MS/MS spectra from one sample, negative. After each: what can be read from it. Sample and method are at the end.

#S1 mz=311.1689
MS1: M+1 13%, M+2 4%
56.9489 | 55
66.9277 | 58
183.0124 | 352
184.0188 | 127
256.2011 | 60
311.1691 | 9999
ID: Best ion formula, uncertain: C17H27O3S-. Elutes at 77 s. Collision energy 30.

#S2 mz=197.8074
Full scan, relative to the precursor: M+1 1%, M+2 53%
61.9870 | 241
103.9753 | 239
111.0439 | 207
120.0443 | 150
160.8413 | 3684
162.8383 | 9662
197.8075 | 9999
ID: Reads as inorganic or metal-containing ion. This scan alone may not settle the call. Elutes at 79 s. Collision energy 30.

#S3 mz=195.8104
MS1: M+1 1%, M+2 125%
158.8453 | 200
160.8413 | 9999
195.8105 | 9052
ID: Reads as inorganic or metal-containing ion. Elutes at 79 s. Collision energy 30.

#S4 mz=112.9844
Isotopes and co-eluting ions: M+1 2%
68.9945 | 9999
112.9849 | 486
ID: [M-H]- of C2HF3O2, probably Trifluoroacetic acid, O=C(O)C(F)(F)F. Likely class: Carboxylic acids and derivatives. This scan alone may not settle the call. Elutes at 82 s. Collision energy 30.
Assigned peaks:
  68.9945 = CF3- loss of CO2
  112.9849 = precursor
Structure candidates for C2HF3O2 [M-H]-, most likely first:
  Trifluoroacetic acid, O=C(O)C(F)(F)F 0.77
  other 0.23

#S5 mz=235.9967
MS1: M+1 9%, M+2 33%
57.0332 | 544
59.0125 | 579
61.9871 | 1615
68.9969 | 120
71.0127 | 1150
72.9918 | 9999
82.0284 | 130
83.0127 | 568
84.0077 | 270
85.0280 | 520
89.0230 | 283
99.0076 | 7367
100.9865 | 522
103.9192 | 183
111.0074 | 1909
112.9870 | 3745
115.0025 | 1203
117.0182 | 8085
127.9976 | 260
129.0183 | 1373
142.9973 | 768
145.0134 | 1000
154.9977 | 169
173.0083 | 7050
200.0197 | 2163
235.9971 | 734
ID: Best ion formula, uncertain: C7H7ClNO6-. Elutes at 83 s. Collision energy 30.
Assigned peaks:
  57.0332 = C3H5O- loss of C4H2ClNO5
  59.0125 = C2H3O2- loss of C5H4ClNO4
  71.0127 = C3H3O2- loss of C4H4ClNO4
  72.9918 = C2HO3- loss of C5H6ClNO3
  83.0127 = C4H3O2- loss of C3H4ClNO4
  85.0280 = C4H5O2- loss of C3H2ClNO4
  99.0076 = C4H3O3- loss of C3H4ClNO3
  100.9865 = C3HO4- loss of C4H6ClNO2
  111.0074 = C5H3O3- loss of C2H4ClNO3
  112.9870 = C4HO4- loss of C3H6ClNO2
  115.0025 = C4H3O4- loss of C3H4ClNO2
  117.0182 = C4H5O4- loss of C3H2ClNO2
  129.0183 = C5H5O4- loss of C2H2ClNO2
  142.9973 = C5H3O5- loss of C2H4ClNO
  145.0134 = C5H5O5- loss of C2H2ClNO
  173.0083 = C6H5O6- loss of CH2ClN
  200.0197 = C7H6NO6- loss of HCl
  235.9971 = precursor

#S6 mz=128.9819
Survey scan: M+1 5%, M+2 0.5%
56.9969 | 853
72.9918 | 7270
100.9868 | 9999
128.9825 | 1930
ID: Ion C4HO5-, likely [M-H]- of C4H2O5; structure open. Elutes at 83 s. Collision energy 30.
Assigned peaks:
  56.9969 = C2HO2- loss of C2O3
  72.9918 = C2HO3- loss of C2O2
  100.9868 = C3HO4- loss of CO
  128.9825 = precursor

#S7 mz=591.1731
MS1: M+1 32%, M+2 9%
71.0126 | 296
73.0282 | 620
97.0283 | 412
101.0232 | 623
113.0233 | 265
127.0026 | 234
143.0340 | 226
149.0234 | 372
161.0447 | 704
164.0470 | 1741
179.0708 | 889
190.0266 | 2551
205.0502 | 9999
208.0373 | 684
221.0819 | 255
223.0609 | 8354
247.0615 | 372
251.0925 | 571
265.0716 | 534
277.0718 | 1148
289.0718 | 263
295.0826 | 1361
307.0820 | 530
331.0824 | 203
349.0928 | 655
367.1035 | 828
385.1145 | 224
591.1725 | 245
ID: [M-H]- of C28H32O14; probably Disinapoyl Hexoside, COc1cc(C=CC(=O)OC2OC(CO)C(O)C(O)C2OC(=O)C=Cc2cc(OC)c(O)c(OC)c2)cc(OC)c1O or a near isomer. Likely class: Cinnamic acids and derivatives. Elutes at 84 s. Collision energy 30.
Assigned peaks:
  73.0282 = C3H5O2-
  97.0283 = C5H5O2-
  101.0232 = C4H5O3-
  161.0447 = C6H9O5-
  179.0708 = C10H11O3-
  205.0502 = C11H9O4-
  223.0609 = C11H11O5-
  251.0925 = C13H15O5-
  265.0716 = C13H13O6-
  277.0718 = C14H13O6-
  295.0826 = C14H15O7-
  591.1725 = precursor
Structure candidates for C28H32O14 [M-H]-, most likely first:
  Disinapoyl Hexoside, COc1cc(C=CC(=O)OC2OC(CO)C(O)C(O)C2OC(=O)C=Cc2cc(OC)c(O)c(OC)c2)cc(OC)c1O 0.26
  other 0.74

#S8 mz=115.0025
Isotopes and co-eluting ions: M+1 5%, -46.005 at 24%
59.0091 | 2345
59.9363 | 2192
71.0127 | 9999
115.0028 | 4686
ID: Best ion formula, uncertain: C4H3O4-. Elutes at 86 s. Collision energy 30.
Assigned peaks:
  71.0127 = C3H3O2- loss of CO2
  115.0028 = precursor

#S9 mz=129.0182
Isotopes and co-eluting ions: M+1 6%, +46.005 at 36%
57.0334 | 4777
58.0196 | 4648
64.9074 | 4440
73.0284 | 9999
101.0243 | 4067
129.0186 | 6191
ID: Best ion formula, uncertain: C5H5O4-. Elutes at 88 s. Collision energy 30.
Assigned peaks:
  57.0334 = C3H5O- loss of C2O3
  73.0284 = C3H5O2- loss of C2O2
  101.0243 = C4H5O3- loss of CO
  129.0186 = precursor

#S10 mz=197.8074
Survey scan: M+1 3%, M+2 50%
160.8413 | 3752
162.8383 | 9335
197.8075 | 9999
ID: Reads as inorganic or metal-containing ion. This scan alone may not settle the call. Elutes at 90 s. Collision energy 30.

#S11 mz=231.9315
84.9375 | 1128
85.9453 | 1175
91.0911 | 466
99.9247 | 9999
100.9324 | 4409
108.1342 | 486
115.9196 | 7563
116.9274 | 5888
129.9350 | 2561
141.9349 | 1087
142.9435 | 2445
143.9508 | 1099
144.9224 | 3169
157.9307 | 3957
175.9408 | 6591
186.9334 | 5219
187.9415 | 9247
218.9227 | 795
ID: Reads as inorganic or metal-containing ion. Elutes at 90 s. Collision energy 30.

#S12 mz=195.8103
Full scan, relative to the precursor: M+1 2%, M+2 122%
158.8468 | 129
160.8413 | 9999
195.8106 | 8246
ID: Reads as inorganic or metal-containing ion. Elutes at 90 s. Collision energy 30.

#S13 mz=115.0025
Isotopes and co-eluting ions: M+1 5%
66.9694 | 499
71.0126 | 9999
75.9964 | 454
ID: Ion C4H3O4-, likely [M-H]- of C4H4O4; structure open. Elutes at 90 s. Collision energy 30.
Assigned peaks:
  71.0126 = C3H3O2- loss of CO2
Structure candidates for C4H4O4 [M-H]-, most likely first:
  Fumaric acid, O=C(O)C=CC(=O)O 0.41
  other 0.59

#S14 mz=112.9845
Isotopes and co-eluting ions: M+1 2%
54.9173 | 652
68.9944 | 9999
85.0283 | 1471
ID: [M-H]- of C2HF3O2, probably Trifluoroacetic acid, O=C(O)C(F)(F)F. Elutes at 91 s. Collision energy 30.
Assigned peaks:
  68.9944 = CF3- loss of CO2
Structure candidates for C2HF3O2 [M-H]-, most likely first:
  Trifluoroacetic acid, O=C(O)C(F)(F)F 0.77
  other 0.23

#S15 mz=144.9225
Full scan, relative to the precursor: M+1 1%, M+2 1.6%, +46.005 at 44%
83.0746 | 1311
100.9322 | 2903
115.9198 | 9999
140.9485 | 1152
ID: Reads as inorganic or metal-containing ion. Elutes at 92 s. Collision energy 30.

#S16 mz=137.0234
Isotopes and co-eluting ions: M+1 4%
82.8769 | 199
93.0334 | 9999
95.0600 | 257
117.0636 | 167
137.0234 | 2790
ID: Ion C7H5O3-, likely [M-H]- of C7H6O3; structure open. This scan alone may not settle the call. Elutes at 92 s. Collision energy 30.
Assigned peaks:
  93.0334 = C6H5O- loss of CO2
  137.0234 = precursor
Structure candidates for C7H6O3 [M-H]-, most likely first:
  Salicylic acid, O=C(O)c1ccccc1O 0.23
  4-Hydroxybenzoic acid, O=C(O)c1ccc(O)cc1 0.12
  O=C(O)C1=CC(=CO)C=C1 0.07
  3-hydroxybenzoic acid, O=C(O)c1cccc(O)c1 0.07
  other 0.51

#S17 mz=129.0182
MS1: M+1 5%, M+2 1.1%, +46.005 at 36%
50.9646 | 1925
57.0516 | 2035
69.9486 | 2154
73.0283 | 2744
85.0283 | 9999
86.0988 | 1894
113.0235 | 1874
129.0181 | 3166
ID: Best ion formula, uncertain: C5H5O4-. Elutes at 92 s. Collision energy 30.
Assigned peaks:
  73.0283 = C3H5O2- loss of C2O2
  85.0283 = C4H5O2- loss of CO2
  129.0181 = precursor

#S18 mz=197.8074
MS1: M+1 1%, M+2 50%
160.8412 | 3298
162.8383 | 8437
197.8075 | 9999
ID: Reads as inorganic or metal-containing ion. This scan alone may not settle the call. Elutes at 93 s. Collision energy 30.

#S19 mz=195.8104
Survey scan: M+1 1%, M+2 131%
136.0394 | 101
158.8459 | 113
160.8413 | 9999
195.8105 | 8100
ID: Reads as inorganic or metal-containing ion. This scan alone may not settle the call. Elutes at 93 s. Collision energy 30.

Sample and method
Organism or sample type: Arabidopsis thaliana
Mass spectrometer: Thermo Q Exactive HF hybrid Orbitrap
Material: plant tissue
Method: HILIC amide, negative mode
Study: Arabidopsis Nit1 knockout metabolomics
